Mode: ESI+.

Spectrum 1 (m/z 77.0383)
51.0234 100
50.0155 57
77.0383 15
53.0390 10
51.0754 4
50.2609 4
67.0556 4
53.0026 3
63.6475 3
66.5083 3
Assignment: Best ion formula, uncertain: C6H5+. Estimated probability 0.67. tR 13.0 min.
Peak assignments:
  50.0155: C4H2+•
  51.0234: C4H3+ (C2H2 lost)
  77.0383: precursor

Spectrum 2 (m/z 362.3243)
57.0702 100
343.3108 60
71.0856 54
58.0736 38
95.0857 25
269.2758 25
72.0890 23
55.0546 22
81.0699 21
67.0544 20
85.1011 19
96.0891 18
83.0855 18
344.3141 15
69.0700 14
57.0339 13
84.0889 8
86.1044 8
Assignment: Low-mass fragments fit 95.0857 C7H11+, 85.1011 C6H13+, 83.0855 C6H11+, 81.0699 C6H9+, 71.0856 C5H11+, 69.0700 C5H9+, 67.0544 C5H7+, 57.0702 C4H9+, 57.0339 C3H5O+, 55.0546 C4H7+. tR 13.0 min.

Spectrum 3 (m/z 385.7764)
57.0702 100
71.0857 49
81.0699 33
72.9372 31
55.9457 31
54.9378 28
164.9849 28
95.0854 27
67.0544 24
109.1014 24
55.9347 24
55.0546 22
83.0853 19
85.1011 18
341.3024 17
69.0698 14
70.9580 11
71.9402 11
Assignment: Low-mass fragments fit 109.1014 C8H13+, 95.0854 C7H11+, 85.1011 C6H13+, 83.0853 C6H11+, 81.0699 C6H9+, 71.0857 C5H11+, 69.0698 C5H9+, 67.0544 C5H7+, 57.0702 C4H9+, 55.0546 C4H7+. tR 13.0 min.

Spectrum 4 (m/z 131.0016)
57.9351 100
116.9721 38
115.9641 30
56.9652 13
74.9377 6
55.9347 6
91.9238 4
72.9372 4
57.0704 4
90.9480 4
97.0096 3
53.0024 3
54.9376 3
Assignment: Reads as inorganic or metal-containing ion. Estimated probability 0.80. tR 13.0 min.

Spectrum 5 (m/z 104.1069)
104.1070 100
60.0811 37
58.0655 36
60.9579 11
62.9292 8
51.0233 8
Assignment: [M]+ of C5H14NO, probably Choline, C[N+](C)(C)CCO. Likely class: Organonitrogen compounds. Estimated probability 0.82. tR 13.0 min.
Ranked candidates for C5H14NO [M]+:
  Choline, C[N+](C)(C)CCO, p=0.82
  other, p=0.18
Peak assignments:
  58.0655: C3H8N+ dimethyliminium
  60.0811: C3H10N+ protonated trimethylamine
  104.1070: precursor

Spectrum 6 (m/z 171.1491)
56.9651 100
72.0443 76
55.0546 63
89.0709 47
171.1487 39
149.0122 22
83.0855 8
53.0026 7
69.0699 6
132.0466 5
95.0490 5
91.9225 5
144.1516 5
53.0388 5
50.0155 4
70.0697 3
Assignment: Likely formula C9H18N2O ([M+H]+, ion C9H19N2O+). Estimated probability 0.93. tR 13.1 min.
Ranked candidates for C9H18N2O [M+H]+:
  3-Cyclohexyl-1,1-dimethylurea, CN(C)C(=O)NC1CCCCC1, p=0.38
  other, p=0.62
Peak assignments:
  53.0026: C3HO+ (C6H18N2 lost)
  53.0388: C4H5+ (C5H14N2O lost)
  55.0546: C4H7+ (C5H12N2O lost)
  69.0699: C5H9+ (C4H10N2O lost)
  72.0443: C3H6NO+ (C6H13N lost)
  83.0855: C6H11+ (C3H8N2O lost)
  89.0709: C3H9N2O+ (C6H10 lost)
  171.1487: precursor

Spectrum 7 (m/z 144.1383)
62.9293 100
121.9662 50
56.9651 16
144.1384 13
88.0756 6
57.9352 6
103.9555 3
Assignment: The ion is C8H18NO+. A better scan would help confirm this. Some main peaks are unassigned, so the spectrum may be mixed. tR 13.1 min.

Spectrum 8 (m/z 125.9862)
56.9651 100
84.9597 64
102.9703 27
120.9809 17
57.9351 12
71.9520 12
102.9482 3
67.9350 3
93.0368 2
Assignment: Reads as inorganic or metal-containing ion. Estimated probability 0.80. tR 13.1 min.

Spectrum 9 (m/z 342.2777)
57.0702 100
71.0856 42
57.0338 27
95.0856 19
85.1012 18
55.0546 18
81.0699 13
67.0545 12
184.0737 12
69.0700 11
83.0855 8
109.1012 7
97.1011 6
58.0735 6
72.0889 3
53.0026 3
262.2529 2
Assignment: Low-mass fragments fit 109.1012 C8H13+, 97.1011 C7H13+, 95.0856 C7H11+, 85.1012 C6H13+, 83.0855 C6H11+, 81.0699 C6H9+, 71.0856 C5H11+, 69.0700 C5H9+, 67.0545 C5H7+, 57.0702 C4H9+, 57.0338 C3H5O+, 55.0546 C4H7+. Ranked ion formulas (unconfirmed): C23H36NO+, score 0.22. tR 13.1 min.

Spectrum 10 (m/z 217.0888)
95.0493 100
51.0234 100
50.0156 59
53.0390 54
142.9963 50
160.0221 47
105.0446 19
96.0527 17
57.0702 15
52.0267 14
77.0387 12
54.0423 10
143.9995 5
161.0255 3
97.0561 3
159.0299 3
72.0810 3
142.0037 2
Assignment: Low-mass fragments fit 95.0493 C6H7O+, 57.0702 C4H9+, 53.0390 C4H5+, 51.0234 C4H3+. Ranked ion formulas (unconfirmed): C10H17O3S+, score 0.22. tR 13.1 min.

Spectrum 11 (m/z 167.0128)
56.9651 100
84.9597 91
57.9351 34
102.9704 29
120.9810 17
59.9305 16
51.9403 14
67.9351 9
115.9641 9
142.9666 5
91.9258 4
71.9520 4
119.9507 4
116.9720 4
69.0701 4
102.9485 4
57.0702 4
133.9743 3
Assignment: Reads as inorganic or metal-containing ion. Estimated probability 0.80. tR 13.1 min.

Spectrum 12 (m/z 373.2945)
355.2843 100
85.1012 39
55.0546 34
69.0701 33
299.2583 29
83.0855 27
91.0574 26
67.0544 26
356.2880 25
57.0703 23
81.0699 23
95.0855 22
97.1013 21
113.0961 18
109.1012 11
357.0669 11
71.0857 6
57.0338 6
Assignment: A weak lead: MG 18:1;O, C21H40O5, [M+H]+. Estimated probability 0.90. tR 13.1 min.
Peak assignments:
  55.0546: C4H7+
  57.0338: C3H5O+
  57.0703: C4H9+
  67.0544: C5H7+
  69.0701: C5H9+
  71.0857: C5H11+
  81.0699: C6H9+
  83.0855: C6H11+
  85.1012: C6H13+
  95.0855: C7H11+
  97.1013: C7H13+
  109.1012: C8H13+
  113.0961: C7H13O+
  299.2583: C18H35O3+ (C3H6O2 lost)
  355.2843: C21H39O4+ (H2O lost)

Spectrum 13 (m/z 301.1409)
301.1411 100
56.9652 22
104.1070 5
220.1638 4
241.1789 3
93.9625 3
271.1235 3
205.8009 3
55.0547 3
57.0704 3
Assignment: Best ion formula, uncertain: C16H22NaO4+. tR 13.1 min.

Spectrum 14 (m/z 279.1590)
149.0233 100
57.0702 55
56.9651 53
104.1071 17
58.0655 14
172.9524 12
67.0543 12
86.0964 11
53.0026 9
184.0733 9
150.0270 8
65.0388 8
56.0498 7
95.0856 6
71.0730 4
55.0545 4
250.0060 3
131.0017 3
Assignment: Low-mass fragments fit 104.1071 C5H14NO+, 95.0856 C7H11+, 86.0964 C5H12N+, 67.0543 C5H7+, 65.0388 C5H5+, 58.0655 C3H8N+, 57.0702 C4H9+, 56.0498 C3H6N+. Often a marker: 104.1071 (choline); isomers are possible. tR 13.2 min.

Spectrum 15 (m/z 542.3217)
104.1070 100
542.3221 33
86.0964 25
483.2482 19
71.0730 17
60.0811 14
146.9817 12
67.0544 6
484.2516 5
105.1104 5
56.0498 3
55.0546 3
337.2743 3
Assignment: Likely formula C26H50NO7P ([M+Na]+, ion C26H50NNaO7P+). Likely class: Glycerophospholipids. Estimated probability 0.97. tR 13.2 min.
Peak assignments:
  60.0811: C3H10N+
  67.0544: C5H7+
  86.0964: C5H12N+
  104.1070: C5H14NO+
  146.9817: C2H5NaO4P+
  483.2482: C23H41NaO7P+ (C3H9N lost)
  542.3221: precursor

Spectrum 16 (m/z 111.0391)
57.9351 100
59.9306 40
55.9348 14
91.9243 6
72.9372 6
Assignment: Reads as inorganic or metal-containing ion. Estimated probability 0.80. tR 13.2 min.

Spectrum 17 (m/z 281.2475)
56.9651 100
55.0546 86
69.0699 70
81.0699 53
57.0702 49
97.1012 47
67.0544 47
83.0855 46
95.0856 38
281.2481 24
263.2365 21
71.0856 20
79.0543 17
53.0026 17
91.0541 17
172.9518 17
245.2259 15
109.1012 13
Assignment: The ion is C18H33O2+. Likely class: Fatty Acyls. Estimated probability 1.00. tR 13.2 min.
Peak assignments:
  53.0026: C3HO+
  55.0546: C4H7+
  57.0702: C4H9+
  67.0544: C5H7+
  69.0699: C5H9+
  71.0856: C5H11+
  79.0543: C6H7+
  81.0699: C6H9+
  83.0855: C6H11+ (C12H22O2 lost)
  91.0541: C7H7+ (C11H26O2 lost)
  95.0856: C7H11+ (C11H22O2 lost)
  97.1012: C7H13+ (C11H20O2 lost)
  109.1012: C8H13+ (C10H20O2 lost)
  245.2259: C18H29+ (2 H2O lost)
  263.2365: C18H31O+ (H2O lost)
  281.2481: precursor

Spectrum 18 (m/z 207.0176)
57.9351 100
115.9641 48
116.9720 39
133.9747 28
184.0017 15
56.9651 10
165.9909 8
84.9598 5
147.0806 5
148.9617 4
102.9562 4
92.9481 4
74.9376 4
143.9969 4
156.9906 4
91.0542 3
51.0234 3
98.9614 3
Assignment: Reads as inorganic or metal-containing ion. Estimated probability 0.80. tR 13.2 min.

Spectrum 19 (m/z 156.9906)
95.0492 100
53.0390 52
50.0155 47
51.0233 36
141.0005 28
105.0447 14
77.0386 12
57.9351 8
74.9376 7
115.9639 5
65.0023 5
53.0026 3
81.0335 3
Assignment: No confident match or formula. tR 13.2 min.

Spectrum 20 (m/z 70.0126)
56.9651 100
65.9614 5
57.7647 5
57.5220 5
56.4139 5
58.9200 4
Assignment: Reads as inorganic or metal-containing ion. A better scan would help confirm this. Estimated probability 0.78. tR 13.2 min.

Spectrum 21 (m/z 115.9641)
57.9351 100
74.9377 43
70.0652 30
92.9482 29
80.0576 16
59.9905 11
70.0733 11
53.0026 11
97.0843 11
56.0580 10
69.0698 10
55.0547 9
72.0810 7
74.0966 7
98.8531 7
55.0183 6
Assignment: Reads as nickel adduct ion (NiC2H4NO+). Estimated probability 0.51. tR 13.2 min.

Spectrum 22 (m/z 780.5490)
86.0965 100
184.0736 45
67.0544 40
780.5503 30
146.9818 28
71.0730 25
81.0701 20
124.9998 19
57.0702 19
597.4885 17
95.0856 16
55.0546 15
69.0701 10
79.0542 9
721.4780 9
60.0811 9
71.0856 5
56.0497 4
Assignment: A weak lead: PC 36:5, C44H78NO8P, [M+H]+. Estimated probability 0.67. tR 13.2 min.
Peak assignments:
  55.0546: C4H7+
  56.0497: C3H6N+
  57.0702: C4H9+
  60.0811: C3H10N+
  67.0544: C5H7+
  69.0701: C5H9+
  71.0856: C5H11+
  79.0542: C6H7+
  81.0701: C6H9+
  86.0965: C5H12N+
  95.0856: C7H11+
  124.9998: C2H6O4P+
  184.0736: C5H15NO4P+
  597.4885: C39H65O4+ (C5H14NO4P lost)
  721.4780: C41H70O8P+ (C3H9N lost)
  780.5503: precursor

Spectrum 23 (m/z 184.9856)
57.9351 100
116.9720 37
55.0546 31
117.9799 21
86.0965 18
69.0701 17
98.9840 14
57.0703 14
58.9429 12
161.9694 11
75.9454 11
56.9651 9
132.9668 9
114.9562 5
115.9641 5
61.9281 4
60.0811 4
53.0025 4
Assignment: Reads as inorganic or metal-containing ion. Estimated probability 0.80. tR 13.3 min.

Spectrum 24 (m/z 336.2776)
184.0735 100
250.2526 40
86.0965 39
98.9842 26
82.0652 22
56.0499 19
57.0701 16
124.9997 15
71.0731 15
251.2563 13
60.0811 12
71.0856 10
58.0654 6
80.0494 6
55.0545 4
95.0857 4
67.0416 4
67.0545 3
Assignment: Low-mass fragments fit 86.0965 C5H12N+, 82.0652 C5H8N+, 80.0494 C5H6N+, 71.0856 C5H11+, 60.0811 C3H10N+, 58.0654 C3H8N+, 57.0701 C4H9+, 56.0499 C3H6N+. tR 13.3 min.

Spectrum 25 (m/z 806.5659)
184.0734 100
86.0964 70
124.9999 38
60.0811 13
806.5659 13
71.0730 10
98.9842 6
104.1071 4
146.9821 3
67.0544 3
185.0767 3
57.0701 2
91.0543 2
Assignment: Probably PC 38:6, C46H80NO8P, as [M+H]+. Estimated probability 0.81. tR 13.3 min.
Peak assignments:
  60.0811: C3H10N+
  86.0964: C5H12N+
  98.9842: H4O4P+
  124.9999: C2H6O4P+
  184.0734: C5H15NO4P+
  806.5659: precursor

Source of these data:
Sample origin: Homo sapiens
Acquired on: Q Exactive
Clinical group: first episode psychosis
Material: plasma
Study: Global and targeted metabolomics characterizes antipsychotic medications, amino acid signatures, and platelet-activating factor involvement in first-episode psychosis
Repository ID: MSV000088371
